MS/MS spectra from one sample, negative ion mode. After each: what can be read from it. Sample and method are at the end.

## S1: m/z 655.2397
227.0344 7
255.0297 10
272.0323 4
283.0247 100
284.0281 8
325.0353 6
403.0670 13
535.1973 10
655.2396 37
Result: Best ion formula, uncertain: C34H39O13-. Confidence 0.57. Energy setting: 27.5.
Peaks:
  227.0344 C13H7O4-
  325.0353 C17H9O7-
  403.0670 C19H15O10-
  535.1973 C30H31O9-
  655.2396 C34H39O13- (precursor)

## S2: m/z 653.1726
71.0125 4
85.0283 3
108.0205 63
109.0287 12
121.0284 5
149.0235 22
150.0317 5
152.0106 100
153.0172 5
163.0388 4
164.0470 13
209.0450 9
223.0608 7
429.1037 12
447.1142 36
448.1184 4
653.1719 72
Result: Small ions: 108.0205 C4H2N3O-. Candidate ion formulas, none certain: C30H29N4O13- 0.12. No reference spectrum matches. Energy setting: 27.5.

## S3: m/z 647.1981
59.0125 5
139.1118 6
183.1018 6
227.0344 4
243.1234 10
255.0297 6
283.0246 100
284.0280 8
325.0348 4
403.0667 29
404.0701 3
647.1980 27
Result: Best ion formula, uncertain: C31H35O15-. Confidence 0.76. Energy setting: 27.5.
Peaks:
  227.0344 C13H7O4-
  243.1234 C12H19O5-
  325.0348 C17H9O7-
  403.0667 C19H15O10-
  647.1980 C31H35O15- (precursor)

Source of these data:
Source given for the study: Bombax ceiba
Acquired on: Q Exactive
Dataset: Reference metabolome of Bombax ceiba, several tissues, redundant spectra removed
